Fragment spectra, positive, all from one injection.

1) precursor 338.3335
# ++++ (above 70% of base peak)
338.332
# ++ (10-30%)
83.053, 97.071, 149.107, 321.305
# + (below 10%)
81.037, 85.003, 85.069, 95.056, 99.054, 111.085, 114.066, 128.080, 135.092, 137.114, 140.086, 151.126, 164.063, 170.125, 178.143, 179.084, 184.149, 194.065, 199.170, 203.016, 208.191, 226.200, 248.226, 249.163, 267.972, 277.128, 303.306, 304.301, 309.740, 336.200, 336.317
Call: Mass differences fit NH3 to 321.305. Fragments with one fitting formula: 114.066 C4H8N3O+, 99.054 C4H7N2O+. Observed at 617 s.

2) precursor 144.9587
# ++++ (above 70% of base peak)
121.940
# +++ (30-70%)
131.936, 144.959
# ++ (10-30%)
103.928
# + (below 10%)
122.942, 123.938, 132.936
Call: Likely inorganic or metal-containing ion. Estimated probability 0.80. Observed at 619 s.

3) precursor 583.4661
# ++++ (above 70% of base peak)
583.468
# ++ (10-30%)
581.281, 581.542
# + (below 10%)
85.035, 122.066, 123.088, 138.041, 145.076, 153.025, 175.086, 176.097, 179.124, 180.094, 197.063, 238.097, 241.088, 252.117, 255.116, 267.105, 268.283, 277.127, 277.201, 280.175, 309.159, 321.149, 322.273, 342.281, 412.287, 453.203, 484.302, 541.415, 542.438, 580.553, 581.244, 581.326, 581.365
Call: Mass differences fit C3H6 to 541.415. Fragments with one fitting formula: 145.076 C9H9N2+. Observed at 628 s.

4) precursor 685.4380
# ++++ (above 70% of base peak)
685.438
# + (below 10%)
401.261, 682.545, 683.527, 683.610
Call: The ion is C42H63NaO4P+. Another ion of the same compound would help confirm this. Observed at 599 s.

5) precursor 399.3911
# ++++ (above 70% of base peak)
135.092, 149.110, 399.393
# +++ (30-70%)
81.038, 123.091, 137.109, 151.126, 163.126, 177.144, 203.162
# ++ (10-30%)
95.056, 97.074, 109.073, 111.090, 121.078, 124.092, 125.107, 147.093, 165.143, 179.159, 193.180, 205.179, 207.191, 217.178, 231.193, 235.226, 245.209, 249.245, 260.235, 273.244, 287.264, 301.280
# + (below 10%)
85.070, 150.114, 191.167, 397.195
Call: Fragments with one fitting formula: 135.092 C8H11N2+, 125.107 C7H13N2+, 123.091 C7H11N2+. Observed at 614 s.

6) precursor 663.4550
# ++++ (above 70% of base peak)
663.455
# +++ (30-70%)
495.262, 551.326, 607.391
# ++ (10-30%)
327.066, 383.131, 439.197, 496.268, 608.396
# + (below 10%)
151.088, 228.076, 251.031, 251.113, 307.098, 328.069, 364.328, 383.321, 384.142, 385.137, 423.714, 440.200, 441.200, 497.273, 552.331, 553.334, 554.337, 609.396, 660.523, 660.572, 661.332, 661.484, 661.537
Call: The ion is C42H64O4P+. A better scan would help confirm this. Observed at 600 s.

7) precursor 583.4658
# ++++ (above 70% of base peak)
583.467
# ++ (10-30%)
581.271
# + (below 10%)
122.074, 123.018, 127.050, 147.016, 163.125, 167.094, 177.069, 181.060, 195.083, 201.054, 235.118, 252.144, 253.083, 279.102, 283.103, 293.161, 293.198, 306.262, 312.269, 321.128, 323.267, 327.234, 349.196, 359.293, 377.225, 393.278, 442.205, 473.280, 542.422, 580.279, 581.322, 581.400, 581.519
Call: Fragments with one fitting formula: 127.050 C5H7N2O2+, 123.018 C5H3N2O2+. Observed at 628 s.

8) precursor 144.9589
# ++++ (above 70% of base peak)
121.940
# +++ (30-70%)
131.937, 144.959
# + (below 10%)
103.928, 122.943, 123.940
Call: Likely inorganic or metal-containing ion. Estimated probability 0.80. Observed at 620 s.

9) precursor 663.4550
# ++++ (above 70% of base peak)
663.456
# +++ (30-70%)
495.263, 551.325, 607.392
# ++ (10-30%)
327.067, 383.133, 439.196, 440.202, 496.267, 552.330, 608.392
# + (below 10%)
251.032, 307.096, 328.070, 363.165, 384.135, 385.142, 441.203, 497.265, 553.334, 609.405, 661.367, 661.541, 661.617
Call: The ion is C42H64O4P+. A better scan would help confirm this. Observed at 601 s.

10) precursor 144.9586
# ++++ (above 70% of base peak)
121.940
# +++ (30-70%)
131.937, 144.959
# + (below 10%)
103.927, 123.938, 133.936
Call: Likely inorganic or metal-containing ion. Estimated probability 0.80. Observed at 618 s.

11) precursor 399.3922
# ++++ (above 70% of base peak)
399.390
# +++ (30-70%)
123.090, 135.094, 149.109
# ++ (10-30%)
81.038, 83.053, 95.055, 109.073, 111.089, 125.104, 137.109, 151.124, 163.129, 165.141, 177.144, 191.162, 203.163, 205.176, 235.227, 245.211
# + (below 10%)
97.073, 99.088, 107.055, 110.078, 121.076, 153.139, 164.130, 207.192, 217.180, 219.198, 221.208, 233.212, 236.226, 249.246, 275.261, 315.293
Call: Fragments with one fitting formula: 153.139 C9H17N2+, 151.124 C9H15N2+, 121.076 C7H9N2+. Observed at 615 s.

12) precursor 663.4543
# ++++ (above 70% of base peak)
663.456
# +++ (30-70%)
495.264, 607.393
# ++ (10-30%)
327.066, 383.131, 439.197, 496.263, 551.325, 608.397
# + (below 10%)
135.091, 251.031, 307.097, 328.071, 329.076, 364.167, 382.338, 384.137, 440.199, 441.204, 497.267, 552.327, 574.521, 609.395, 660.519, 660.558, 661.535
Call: [M+H]+ of C42H63O4P, probably Tris(2,4-di-tert-butylphenyl)phosphate, CC(C)(C)c1ccc(OP(=O)(Oc2ccc(C(C)(C)C)cc2C(C)(C)C)Oc2ccc(C(C)(C)C)cc2C(C)(C)C)c(C(C)(C)C)c1. Observed at 601 s.

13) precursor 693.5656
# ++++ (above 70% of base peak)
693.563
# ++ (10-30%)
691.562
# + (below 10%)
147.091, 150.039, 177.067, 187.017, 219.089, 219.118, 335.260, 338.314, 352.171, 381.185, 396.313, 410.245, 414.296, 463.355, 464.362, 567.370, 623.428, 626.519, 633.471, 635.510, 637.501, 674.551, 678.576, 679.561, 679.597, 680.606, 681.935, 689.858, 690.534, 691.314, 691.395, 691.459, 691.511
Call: Mass differences fit C4H8 to 637.501. Fragments with one fitting formula: 147.091 C9H11N2+. Observed at 605 s.

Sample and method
Organism or sample type: Homo sapiens
MS platform: maXis
Study design: Evaluation of a fecal sampling kit by LC-MS, comparing swab storage solutions of 95% versus 100% ethanol. Kit components (swabs, solutions) and solvents were run as blanks alongside human fecal swab samples.
Material: feces on swab
Treatment: storage in 100% ethanol
Project: 20200205 FecalKit LCMS Evaluation
